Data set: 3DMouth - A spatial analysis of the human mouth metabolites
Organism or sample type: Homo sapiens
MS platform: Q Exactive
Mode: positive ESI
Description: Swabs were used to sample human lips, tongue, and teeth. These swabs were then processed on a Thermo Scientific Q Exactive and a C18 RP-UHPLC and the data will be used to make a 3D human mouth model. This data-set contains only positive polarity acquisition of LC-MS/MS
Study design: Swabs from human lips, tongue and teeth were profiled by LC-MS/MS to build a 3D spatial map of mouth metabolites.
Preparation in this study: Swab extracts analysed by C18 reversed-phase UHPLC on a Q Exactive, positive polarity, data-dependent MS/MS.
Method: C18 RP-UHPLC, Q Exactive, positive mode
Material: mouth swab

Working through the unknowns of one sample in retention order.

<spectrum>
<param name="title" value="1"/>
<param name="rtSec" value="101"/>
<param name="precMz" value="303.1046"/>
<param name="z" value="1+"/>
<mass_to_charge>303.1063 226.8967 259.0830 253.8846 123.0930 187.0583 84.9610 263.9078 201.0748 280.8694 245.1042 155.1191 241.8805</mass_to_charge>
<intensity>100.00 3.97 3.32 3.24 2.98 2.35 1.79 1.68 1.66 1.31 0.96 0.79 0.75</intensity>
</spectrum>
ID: Ion formula probably C11H20NaO8+. This scan alone may not settle the call.

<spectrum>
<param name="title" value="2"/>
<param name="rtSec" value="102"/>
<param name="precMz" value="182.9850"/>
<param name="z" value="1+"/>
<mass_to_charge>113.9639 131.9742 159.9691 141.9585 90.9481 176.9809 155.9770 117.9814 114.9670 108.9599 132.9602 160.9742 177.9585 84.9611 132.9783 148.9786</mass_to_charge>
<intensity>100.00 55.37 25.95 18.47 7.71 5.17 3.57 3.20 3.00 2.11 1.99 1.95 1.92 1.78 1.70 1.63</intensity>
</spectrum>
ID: Likely inorganic or metal-containing ion.

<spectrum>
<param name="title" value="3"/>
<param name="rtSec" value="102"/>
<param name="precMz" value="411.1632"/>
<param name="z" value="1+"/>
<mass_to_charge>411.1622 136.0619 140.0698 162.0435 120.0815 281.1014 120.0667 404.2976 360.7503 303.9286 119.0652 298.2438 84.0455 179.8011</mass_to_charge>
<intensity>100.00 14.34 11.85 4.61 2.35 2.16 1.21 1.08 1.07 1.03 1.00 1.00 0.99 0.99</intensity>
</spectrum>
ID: Likely formula C16H22N6O7 ([M+H]+, ion C16H23N6O7+).
Peak formulas, by exact mass: 84.0455 C4H6NO+; 120.0667 C4H10NO3+; 120.0815 C8H10N+; 136.0619 C5H6N5+; 140.0698 C5H8N4O+•; 162.0435 C8H6N2O2+•; 411.1622 C16H23N6O7+ (precursor)
Structure candidates for C16H22N6O7 [M+H]+, most likely first: CCC1OC(n2cnc3c(NC(=O)NC(C(=O)O)C(C)O)ncnc32)C(O)C1O (in silico) (0.13); none of these (0.87)

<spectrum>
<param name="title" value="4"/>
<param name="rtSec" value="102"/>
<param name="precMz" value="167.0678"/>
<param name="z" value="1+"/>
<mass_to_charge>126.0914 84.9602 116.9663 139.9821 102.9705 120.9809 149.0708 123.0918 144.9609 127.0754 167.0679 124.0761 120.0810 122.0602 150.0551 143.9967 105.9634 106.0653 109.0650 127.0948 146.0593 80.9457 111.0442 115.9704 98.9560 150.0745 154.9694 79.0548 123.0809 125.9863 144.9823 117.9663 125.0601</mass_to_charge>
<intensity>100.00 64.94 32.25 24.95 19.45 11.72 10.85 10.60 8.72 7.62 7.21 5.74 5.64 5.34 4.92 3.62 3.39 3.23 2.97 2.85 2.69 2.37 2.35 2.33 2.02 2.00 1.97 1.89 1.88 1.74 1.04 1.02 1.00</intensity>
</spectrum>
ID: No confident match or formula.

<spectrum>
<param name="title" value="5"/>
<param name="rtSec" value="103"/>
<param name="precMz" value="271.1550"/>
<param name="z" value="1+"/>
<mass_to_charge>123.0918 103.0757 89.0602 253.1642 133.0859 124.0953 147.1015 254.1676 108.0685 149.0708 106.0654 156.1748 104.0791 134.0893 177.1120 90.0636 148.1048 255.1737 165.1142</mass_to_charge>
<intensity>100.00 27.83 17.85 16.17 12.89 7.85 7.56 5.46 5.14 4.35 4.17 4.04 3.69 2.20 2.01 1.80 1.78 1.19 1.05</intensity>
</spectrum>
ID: Likely formula C15H18N4O ([M+H]+, ion C15H19N4O+).
Peak formulas, by exact mass: 106.0654 C7H8N+; 123.0918 C7H11N2+; 149.0708 C8H9N2O+
Structure candidates for C15H18N4O [M+H]+, most likely first: 1,3-bis(5-amino-2-methylphenyl)urea, Cc1ccc(N)cc1NC(=O)Nc1cc(N)ccc1C (0.34); 1,3-bis(3-amino-4-methylphenyl)urea, Cc1ccc(NC(=O)Nc2ccc(C)c(N)c2)cc1N (0.12); 1,3-bis(3-amino-2-methylphenyl)urea, Cc1c(N)cccc1NC(=O)Nc1cccc(N)c1C (0.05); none of these (0.49)

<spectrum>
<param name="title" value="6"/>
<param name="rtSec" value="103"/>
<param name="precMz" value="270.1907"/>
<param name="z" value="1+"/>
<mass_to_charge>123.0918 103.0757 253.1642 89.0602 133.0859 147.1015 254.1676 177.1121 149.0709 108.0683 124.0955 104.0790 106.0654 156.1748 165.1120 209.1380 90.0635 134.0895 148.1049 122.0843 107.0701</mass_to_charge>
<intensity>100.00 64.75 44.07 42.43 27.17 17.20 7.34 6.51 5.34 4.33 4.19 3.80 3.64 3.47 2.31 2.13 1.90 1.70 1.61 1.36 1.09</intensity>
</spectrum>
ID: Ion formula C11H28NO6+; adduct and structure open. Class: Organooxygen compounds.
Peak formulas, by exact mass: 89.0602 C4H9O2+; 103.0757 C5H11O2+; 147.1015 C7H15O3+; 177.1121 C8H17O4+ loss of C3H11NO2; 253.1642 C11H25O6+ loss of NH3

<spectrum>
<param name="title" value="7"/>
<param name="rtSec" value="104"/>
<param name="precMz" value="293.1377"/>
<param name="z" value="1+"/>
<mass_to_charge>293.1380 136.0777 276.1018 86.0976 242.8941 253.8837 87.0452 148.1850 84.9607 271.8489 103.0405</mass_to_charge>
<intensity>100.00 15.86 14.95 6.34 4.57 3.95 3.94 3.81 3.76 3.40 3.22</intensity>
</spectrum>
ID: Ion formula probably C15H18N4NaO+. Another ion of the same compound would help confirm this.

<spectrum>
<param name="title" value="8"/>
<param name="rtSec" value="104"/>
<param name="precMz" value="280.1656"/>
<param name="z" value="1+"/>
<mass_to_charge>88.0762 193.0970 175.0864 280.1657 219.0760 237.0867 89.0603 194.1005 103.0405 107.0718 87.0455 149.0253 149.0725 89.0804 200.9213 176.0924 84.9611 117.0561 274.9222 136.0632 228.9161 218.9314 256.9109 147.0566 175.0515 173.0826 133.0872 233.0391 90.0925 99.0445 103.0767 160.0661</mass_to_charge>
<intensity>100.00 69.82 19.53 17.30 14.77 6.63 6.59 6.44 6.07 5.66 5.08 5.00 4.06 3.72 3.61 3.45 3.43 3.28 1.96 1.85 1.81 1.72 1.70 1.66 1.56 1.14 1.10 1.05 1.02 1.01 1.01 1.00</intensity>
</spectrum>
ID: Ion formula probably C14H22N3O3+.
Peak formulas, by exact mass: 88.0762 C4H10NO+; 175.0864 C10H11N2O+; 193.0970 C10H13N2O2+ loss of C4H9NO; 280.1657 C14H22N3O3+ (precursor)

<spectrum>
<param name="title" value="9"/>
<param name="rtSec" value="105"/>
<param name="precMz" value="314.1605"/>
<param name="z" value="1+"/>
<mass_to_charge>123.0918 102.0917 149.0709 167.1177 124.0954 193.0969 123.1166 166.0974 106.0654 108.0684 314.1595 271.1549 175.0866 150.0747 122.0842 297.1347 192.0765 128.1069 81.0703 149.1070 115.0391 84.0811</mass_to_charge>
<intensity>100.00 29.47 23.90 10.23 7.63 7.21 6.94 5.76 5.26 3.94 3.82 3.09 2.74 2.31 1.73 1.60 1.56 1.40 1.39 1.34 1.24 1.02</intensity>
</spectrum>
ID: Formula candidates: C16H20N5O2+ (90% of fragment height). Top candidate: [M+H]+ of C16H19N5O2. Assuming C16H20N5O2+: fragments: 193.0969 C10H13N2O2+, 167.1177 C9H15N2O+, 166.0974 C8H12N3O+, 149.0709 C8H9N2O+, 123.1166 C9H15+, 123.0918 C7H11N2+, 106.0654 C7H8N+, 102.0917 C5H12NO+.

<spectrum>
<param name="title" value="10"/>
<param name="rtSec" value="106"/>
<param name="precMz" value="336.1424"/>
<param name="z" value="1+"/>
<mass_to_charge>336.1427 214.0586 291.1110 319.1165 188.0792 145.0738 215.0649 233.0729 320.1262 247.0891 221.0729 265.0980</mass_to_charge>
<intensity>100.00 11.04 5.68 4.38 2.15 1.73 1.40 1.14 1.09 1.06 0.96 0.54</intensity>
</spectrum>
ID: Ion formula probably C16H19N5NaO2+. This scan alone may not settle the call.
Peak formulas, by exact mass: 145.0738 C7H10N2Na+; 188.0792 C8H11N3NaO+; 214.0586 C9H9N3NaO2+; 233.0729 C15H9N2O+; 319.1165 C16H16N4NaO2+ loss of NH3; 336.1427 C16H19N5NaO2+ (precursor)

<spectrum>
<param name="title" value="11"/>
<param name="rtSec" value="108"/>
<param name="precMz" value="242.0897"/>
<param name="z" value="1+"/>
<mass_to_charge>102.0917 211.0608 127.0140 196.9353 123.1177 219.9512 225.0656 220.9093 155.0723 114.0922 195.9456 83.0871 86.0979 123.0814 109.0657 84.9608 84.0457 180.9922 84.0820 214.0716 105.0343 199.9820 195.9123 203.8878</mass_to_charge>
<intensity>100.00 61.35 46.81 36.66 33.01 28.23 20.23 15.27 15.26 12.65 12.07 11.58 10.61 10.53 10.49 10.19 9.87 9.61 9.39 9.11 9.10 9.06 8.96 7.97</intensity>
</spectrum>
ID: Low-mass fragments fit 123.0814 C8H11O+, 109.0657 C7H9O+, 102.0917 C5H12NO+.

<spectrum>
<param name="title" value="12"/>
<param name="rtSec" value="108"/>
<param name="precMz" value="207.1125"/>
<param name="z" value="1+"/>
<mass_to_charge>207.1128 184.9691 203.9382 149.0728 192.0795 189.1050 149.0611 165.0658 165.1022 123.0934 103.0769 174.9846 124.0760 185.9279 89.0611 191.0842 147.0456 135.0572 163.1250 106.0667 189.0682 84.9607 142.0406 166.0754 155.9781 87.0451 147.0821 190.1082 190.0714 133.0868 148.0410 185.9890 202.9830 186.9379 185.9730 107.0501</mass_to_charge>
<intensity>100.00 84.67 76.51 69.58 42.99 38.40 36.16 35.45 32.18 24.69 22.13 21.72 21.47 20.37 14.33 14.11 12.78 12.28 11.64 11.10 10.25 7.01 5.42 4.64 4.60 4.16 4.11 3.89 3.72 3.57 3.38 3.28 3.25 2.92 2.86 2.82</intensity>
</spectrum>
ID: Ion formula C11H15N2O2+; adduct and structure open. This scan alone may not settle the call. Much of the strong signal is not assigned to this ion.

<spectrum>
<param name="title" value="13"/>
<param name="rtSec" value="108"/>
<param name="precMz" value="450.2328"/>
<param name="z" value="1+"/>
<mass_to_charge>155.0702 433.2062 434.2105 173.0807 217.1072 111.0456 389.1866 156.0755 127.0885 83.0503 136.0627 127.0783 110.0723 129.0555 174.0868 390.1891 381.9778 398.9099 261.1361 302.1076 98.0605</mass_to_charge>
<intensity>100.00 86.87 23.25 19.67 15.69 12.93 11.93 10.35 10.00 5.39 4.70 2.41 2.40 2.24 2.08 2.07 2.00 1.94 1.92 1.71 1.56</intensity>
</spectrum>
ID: [M+NH4]+ of C20H32O10, probably 1,4,7,14,17,20-hexaoxacyclohexacosane-8,13,21,26-tetrone, O=C1CCCCC(=O)OCCOCCOC(=O)CCCCC(=O)OCCOCCO1.
Peak formulas, by exact mass: 83.0503 C5H7O+; 173.0807 C8H13O4+; 217.1072 C10H17O5+; 433.2062 C20H33O10+ loss of NH3
Structure candidates for C20H32O10 [M+NH4]+, most likely first: 1,4,7,14,17,20-hexaoxacyclohexacosane-8,13,21,26-tetrone, O=C1CCCCC(=O)OCCOCCOC(=O)CCCCC(=O)OCCOCCO1 (0.73); none of these (0.27)

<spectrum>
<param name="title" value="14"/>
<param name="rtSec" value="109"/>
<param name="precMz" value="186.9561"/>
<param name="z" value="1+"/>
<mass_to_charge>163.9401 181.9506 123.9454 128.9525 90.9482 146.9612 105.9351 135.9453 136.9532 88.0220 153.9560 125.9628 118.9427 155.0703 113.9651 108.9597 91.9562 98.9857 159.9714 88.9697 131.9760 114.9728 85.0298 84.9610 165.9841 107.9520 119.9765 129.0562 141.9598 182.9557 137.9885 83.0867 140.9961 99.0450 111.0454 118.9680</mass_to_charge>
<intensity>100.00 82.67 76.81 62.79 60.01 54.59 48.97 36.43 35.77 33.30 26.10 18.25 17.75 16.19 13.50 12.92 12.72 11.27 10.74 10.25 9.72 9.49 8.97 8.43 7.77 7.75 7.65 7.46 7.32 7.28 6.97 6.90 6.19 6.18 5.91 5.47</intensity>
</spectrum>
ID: Likely inorganic or metal-containing ion.

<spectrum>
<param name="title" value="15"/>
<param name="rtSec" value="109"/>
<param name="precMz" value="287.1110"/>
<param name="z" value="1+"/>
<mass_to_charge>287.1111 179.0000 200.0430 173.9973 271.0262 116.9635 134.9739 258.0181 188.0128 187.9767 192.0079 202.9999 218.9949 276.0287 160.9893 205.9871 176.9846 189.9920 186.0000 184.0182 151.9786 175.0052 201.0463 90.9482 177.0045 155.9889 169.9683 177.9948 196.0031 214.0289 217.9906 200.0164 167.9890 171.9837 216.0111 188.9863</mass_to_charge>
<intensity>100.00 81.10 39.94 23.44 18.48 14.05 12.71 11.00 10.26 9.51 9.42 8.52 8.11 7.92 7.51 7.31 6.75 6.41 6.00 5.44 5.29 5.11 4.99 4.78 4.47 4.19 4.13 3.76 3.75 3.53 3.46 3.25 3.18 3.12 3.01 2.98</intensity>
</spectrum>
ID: Ion formula probably C12H16N4NaO3+. Another ion of the same compound would help confirm this. Much of the strong signal is not assigned to this ion.

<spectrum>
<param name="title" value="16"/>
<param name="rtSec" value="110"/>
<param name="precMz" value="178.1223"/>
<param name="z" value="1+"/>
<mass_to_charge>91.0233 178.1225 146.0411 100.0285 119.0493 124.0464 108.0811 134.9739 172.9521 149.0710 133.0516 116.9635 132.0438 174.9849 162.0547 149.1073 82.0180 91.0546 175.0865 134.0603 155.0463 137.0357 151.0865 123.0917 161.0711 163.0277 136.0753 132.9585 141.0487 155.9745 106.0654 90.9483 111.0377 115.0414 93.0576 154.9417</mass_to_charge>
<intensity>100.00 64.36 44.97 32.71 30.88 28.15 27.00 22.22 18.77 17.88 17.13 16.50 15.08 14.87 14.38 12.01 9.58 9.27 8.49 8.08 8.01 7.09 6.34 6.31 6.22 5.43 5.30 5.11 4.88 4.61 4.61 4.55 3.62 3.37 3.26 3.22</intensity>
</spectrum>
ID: Ion formula C11H16NO+; adduct and structure open. This scan alone may not settle the call. Much of the strong signal is not assigned to this ion.
